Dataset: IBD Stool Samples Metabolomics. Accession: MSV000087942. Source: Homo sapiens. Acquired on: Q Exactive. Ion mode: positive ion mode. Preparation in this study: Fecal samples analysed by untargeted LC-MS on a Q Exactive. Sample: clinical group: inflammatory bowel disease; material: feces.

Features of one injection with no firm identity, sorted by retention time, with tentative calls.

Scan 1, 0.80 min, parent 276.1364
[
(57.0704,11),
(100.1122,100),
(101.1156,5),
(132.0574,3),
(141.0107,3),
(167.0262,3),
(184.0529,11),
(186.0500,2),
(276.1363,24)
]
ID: Tentative formulas, best first: C12H23NO4P+ 0.64. Under C12H23NO4P+: main product ions: 100.1122 C6H14N+, 57.0704 C4H9+.

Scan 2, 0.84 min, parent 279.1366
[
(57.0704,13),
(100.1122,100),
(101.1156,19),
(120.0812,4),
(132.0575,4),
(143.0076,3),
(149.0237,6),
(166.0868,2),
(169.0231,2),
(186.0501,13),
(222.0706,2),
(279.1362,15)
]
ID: Low-mass fragments fit 100.1122 C6H14N+, 57.0704 C4H9+.

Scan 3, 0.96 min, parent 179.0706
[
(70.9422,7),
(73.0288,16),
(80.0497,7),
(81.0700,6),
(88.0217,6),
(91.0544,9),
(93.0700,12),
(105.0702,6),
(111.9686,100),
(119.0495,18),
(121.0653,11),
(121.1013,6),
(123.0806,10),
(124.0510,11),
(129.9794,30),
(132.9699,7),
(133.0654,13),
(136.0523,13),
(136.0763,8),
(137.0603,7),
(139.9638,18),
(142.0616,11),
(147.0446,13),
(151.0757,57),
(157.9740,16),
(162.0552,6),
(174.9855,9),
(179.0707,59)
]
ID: Ion formula C10H11O3+; adduct and structure open. May be an in-source fragment.
